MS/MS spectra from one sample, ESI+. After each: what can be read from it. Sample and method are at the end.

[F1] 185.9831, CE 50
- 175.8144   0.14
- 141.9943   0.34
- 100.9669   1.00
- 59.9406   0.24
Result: Likely inorganic or metal-containing ion. tR 587 s.

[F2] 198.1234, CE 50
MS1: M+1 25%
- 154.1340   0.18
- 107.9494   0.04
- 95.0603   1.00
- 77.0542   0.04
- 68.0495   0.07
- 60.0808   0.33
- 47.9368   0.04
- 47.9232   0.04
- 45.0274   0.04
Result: Likely Hercynine, C[N+](C)(C)C(Cc1cnc[nH]1)C(=O)[O-] (C9H15N3O2, [M+H]+). Likely class: Carboxylic acids and derivatives. tR 587 s.
Assigned peaks: 154.1340 = C8H16N3+ loss of CO2; 95.0603 = C5H7N2+ loss of C4H9NO2; 68.0495 = C4H6N+ loss of C5H10N2O2; 60.0808 = C3H10N+ protonated trimethylamine
Ranked candidates for C9H15N3O2 [M+H]+: Hercynine, C[N+](C)(C)C(Cc1cnc[nH]1)C(=O)[O-] (70%); none of these (30%)

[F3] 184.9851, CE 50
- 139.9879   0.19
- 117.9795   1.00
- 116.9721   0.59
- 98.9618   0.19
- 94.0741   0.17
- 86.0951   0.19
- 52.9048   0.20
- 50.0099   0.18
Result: Likely inorganic or metal-containing ion. tR 587 s.

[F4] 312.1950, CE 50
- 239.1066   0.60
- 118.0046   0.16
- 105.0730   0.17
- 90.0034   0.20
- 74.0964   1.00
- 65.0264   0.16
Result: Ion formula probably C20H26NO2+. tR 587 s.
Assigned peaks: 239.1066 = C16H15O2+ loss of C4H11N; 74.0964 = C4H12N+; 65.0264 = C4H3N+•
Ranked candidates for C20H25NO2 [M+H]+: 4-(diethylamino)-2,2-diphenylbutanoic acid, CCN(CC)CCC(C(=O)O)(c1ccccc1)c1ccccc1 (11%); none of these (89%)

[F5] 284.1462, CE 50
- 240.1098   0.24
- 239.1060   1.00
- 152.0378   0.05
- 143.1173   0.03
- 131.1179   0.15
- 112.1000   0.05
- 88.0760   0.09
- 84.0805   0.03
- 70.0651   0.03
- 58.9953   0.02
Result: No annotation. The spectrum may be mixed. tR 588 s.

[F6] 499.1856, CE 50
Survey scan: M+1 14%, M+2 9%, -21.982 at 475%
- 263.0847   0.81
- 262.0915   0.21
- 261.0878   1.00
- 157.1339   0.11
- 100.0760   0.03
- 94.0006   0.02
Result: Ion formula probably C16H36N4NaO8S2+. tR 588 s.
Assigned peaks: 157.1339 = C8H17N2O+

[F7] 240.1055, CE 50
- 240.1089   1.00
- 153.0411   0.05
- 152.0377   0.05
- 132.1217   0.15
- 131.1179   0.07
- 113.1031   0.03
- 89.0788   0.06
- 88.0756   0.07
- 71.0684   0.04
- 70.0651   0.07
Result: Not annotated. The spectrum may be mixed. tR 588 s.

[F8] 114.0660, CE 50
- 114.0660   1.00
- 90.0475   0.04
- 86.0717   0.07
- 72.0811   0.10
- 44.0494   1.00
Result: Likely Creatinine, CN1CC(=O)NC1=N (C4H7N3O, [M+H]+). Likely class: Carboxylic acids and derivatives. tR 588 s.
Assigned peaks: 114.0660 = C4H8N3O+ precursor; 86.0717 = C3H8N3+ loss of CO; 44.0494 = C2H6N+ loss of C2H2N2O
Ranked candidates for C4H7N3O [M+H]+: Creatinine, CN1CC(=O)NC1=N (86%); none of these (14%)

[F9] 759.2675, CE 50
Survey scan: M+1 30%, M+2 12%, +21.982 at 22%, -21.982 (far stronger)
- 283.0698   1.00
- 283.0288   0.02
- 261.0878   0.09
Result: Not annotated. tR 589 s.

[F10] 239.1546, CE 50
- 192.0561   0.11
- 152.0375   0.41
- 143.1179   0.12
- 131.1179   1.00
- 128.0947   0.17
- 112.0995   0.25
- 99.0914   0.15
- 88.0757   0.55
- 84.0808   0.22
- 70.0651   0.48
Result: Unknown. The spectrum may be mixed. tR 589 s.

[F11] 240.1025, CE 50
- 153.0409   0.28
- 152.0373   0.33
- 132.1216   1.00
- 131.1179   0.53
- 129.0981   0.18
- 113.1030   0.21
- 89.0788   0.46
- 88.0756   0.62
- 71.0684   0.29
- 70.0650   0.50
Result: No annotation. The spectrum may be mixed. tR 589 s.

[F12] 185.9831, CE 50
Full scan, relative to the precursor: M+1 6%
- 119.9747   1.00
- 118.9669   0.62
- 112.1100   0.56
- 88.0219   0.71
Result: Likely inorganic or metal-containing ion. A better scan would help confirm this. tR 590 s.

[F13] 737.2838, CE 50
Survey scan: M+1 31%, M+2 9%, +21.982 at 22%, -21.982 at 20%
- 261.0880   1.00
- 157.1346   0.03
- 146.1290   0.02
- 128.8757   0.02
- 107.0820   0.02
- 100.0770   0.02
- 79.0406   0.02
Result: Ranked ion formulas (unconfirmed): C26H50N4O18P+ 0.42. tR 590 s.

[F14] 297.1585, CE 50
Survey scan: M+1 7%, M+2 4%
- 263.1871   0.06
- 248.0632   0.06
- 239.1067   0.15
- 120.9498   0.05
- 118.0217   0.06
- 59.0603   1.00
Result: Ion formula probably C18H21N2O2+. A better scan would help confirm this. tR 590 s.
Assigned peaks: 239.1067 = C16H15O2+ loss of C2H6N2; 59.0603 = C2H7N2+

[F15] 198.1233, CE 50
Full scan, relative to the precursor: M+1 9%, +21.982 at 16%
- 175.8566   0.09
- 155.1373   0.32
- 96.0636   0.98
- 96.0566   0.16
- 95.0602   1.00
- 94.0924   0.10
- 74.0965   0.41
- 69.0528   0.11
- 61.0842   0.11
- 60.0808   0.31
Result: Ion formula probably C9H16N3O2+. tR 590 s.
Assigned peaks: 95.0602 = C5H7N2+ loss of C4H9NO2; 74.0965 = C4H12N+ loss of C5H4N2O2; 60.0808 = C3H10N+ loss of C6H6N2O2
Ranked candidates for C9H15N3O2 [M+H]+: Hercynine, C[N+](C)(C)C(Cc1cnc[nH]1)C(=O)[O-] (43%); none of these (57%)

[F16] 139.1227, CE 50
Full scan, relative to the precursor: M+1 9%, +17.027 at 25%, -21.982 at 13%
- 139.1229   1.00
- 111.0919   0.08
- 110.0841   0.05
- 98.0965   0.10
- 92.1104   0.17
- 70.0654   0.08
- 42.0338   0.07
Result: Ion formula C8H15N2+; adduct and structure open. tR 591 s.
Assigned peaks: 139.1229 = C8H15N2+ precursor; 111.0919 = C6H11N2+ loss of C2H4; 98.0965 = C6H12N+ loss of C2H3N; 70.0654 = C4H8N+ loss of C4H7N; 42.0338 = C2H4N+ loss of C6H11N

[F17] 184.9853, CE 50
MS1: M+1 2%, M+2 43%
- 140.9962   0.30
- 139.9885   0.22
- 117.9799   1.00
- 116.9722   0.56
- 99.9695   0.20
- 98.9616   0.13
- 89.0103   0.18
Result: Likely inorganic or metal-containing ion. tR 591 s.

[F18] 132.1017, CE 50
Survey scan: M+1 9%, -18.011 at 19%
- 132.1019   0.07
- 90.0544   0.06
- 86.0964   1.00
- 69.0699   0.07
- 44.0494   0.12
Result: [M+H]+ of C6H13NO2; probably Leucine, CC(C)CC(N)C(=O)O or a near isomer. Likely class: Carboxylic acids and derivatives. tR 591 s.
Assigned peaks: 132.1019 = C6H14NO2+ precursor; 90.0544 = C3H8NO2+ loss of C3H6; 86.0964 = C5H12N+ loss of CH2O2; 69.0699 = C5H9+ loss of CH5NO2; 44.0494 = C2H6N+ loss of C4H8O2
Ranked candidates for C6H13NO2 [M+H]+: Leucine, CC(C)CC(N)C(=O)O (82%); none of these (18%)

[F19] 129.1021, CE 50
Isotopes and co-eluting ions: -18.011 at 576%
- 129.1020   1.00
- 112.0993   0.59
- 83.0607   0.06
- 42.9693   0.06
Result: Likely formula C6H12N2O ([M+H]+, ion C6H13N2O+). tR 592 s.
Assigned peaks: 129.1020 = C6H13N2O+ precursor; 83.0607 = C4H7N2+ loss of C2H6O
Ranked candidates for C6H12N2O [M+H]+: N-(3,4,5,6-tetrahydro-2H-azepin-7-yl)hydroxylamine, ONC1=NCCCCC1 (8%); 1-ethyl-3-hydroxy-2-methyl-2H-imidazole, CCN1C=CN(O)C1C (4%); none of these (88%)

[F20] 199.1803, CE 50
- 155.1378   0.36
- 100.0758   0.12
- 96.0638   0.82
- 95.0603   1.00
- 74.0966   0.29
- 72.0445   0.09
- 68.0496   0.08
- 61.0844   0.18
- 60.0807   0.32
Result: Ion formula probably C11H23N2O+. The spectrum may be mixed. tR 592 s.
Assigned peaks: 100.0758 = C5H10NO+ loss of C6H13N; 95.0603 = C5H7N2+ loss of C6H16O; 74.0966 = C4H12N+ loss of C7H11NO; 72.0445 = C3H6NO+ loss of C8H17N; 68.0496 = C4H6N+ loss of C7H17NO; 60.0807 = C3H10N+ loss of C8H13NO

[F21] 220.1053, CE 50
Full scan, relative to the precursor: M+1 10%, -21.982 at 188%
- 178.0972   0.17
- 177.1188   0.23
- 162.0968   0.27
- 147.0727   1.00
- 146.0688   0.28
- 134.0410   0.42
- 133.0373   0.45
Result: Ion formula probably C9H15N3NaO2+. A better scan would help confirm this. Much of the strong signal is not assigned to this ion. tR 592 s.

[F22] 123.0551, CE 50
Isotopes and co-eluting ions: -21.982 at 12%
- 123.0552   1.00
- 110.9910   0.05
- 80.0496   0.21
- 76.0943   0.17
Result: Likely formula C6H6N2O ([M+H]+, ion C6H7N2O+). tR 593 s.

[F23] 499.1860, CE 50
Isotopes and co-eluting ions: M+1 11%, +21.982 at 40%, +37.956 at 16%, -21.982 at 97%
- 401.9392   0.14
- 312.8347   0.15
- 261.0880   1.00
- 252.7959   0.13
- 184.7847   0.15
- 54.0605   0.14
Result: Likely 4-(2-Hydroxyethyl)-1-piperazineethanesulfonic acid, O=S(=O)(O)CCN1CCN(CCO)CC1 (C8H18N2O4S, [2M+Na]+). Likely class: Diazinanes. Another ion of the same compound would help confirm this. tR 593 s.

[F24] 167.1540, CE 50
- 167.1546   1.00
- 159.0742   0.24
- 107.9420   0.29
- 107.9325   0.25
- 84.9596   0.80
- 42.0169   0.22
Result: Ion formula probably C10H19N2+. Much of the strong signal is not assigned to this ion. The spectrum may be mixed. tR 593 s.

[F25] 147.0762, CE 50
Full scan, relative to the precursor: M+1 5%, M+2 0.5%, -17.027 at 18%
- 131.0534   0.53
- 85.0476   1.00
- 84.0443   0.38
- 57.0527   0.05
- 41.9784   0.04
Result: Ion formula C5H11N2O3+; adduct and structure open. Much of the strong signal is not assigned to this ion. tR 594 s.

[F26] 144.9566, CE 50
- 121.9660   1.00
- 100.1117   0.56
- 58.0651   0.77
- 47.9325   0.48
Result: Likely inorganic or metal-containing ion. A better scan would help confirm this. The spectrum may be mixed. tR 594 s.

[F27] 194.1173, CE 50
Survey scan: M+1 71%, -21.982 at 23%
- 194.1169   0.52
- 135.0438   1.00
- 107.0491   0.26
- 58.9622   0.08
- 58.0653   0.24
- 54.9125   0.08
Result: Mass differences fit C3H9N to 135.0438. tR 595 s.

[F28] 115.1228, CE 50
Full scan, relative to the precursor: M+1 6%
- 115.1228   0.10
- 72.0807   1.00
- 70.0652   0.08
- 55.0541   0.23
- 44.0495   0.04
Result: Likely formula C6H14N2 ([M+H]+, ion C6H15N2+). tR 595 s.
Assigned peaks: 115.1228 = C6H15N2+ precursor; 72.0807 = C4H10N+ loss of C2H5N; 70.0652 = C4H8N+ loss of C2H7N; 55.0541 = C4H7+ loss of C2H8N2; 44.0495 = C2H6N+ loss of C4H9N
Ranked candidates for C6H14N2 [M+H]+: 2,4,5-trimethylimidazolidine, CC1NC(C)C(C)N1 (5%); 2-methyl-1,3-diazepane, CC1NCCCCN1 (4%); N'-ethenylbutane-1,4-diamine, C=CNCCCCN (4%); 2-(aziridin-1-yl)-2-methylpropan-1-amine, CC(C)(CN)N1CC1 (3%); none of these (84%)

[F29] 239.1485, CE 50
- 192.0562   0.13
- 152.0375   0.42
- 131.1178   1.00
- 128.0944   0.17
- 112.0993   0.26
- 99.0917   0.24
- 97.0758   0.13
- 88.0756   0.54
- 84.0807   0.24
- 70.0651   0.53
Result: Unknown. The spectrum may be mixed. tR 595 s.

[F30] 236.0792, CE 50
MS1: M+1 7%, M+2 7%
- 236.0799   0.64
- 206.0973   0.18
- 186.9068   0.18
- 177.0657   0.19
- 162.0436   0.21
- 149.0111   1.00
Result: [M+K]+ of C9H15N3O2; best candidate, uncertain: Hercynine, C[N+](C)(C)C(Cc1cnc[nH]1)C(=O)[O-]. Likely class: Carboxylic acids and derivatives. Another ion of the same compound would help confirm this. tR 596 s.
Assigned peaks: 236.0799 = C9H15KN3O2+ precursor; 162.0436 = C6H9KN3+ loss of C3H6O2; 149.0111 = C5H6KN2O+ loss of C4H9NO

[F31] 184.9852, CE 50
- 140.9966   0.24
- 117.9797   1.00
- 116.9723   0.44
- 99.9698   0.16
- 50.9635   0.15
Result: Likely inorganic or metal-containing ion. The spectrum may be mixed. tR 596 s.

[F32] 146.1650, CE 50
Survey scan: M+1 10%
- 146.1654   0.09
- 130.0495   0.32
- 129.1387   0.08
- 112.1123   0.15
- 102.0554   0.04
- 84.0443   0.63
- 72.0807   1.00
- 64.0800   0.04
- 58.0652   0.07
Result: C7H19N3, seen as [M+H]+; assigned to spermidine, NCCCCNCCCN. Much of the strong signal is not assigned to this ion. tR 596 s.

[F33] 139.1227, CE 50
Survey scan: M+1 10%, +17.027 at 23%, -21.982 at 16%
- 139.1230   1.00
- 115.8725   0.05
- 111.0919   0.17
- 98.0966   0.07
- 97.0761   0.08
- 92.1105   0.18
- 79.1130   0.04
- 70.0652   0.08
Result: Ion formula C8H15N2+; adduct and structure open. tR 596 s.
Assigned peaks: 139.1230 = C8H15N2+ precursor; 111.0919 = C6H11N2+ loss of C2H4; 98.0966 = C6H12N+ loss of C2H3N; 97.0761 = C5H9N2+ loss of C3H6; 70.0652 = C4H8N+ loss of C4H7N

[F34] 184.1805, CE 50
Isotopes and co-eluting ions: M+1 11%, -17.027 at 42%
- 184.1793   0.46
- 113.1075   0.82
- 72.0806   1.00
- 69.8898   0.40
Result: Likely formula C10H21N3 ([M+H]+, ion C10H22N3+). tR 596 s.
Assigned peaks: 184.1793 = C10H22N3+ precursor; 113.1075 = C6H13N2+ loss of C4H9N; 72.0806 = C4H10N+ loss of C6H12N2

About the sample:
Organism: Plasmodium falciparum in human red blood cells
MS platform: Thermo Orbitrap Exploris 240
Dose: 41 µM
Health: infected
Material: red blood cells
Strain: PfD7-GFP
Time: 12 h
Run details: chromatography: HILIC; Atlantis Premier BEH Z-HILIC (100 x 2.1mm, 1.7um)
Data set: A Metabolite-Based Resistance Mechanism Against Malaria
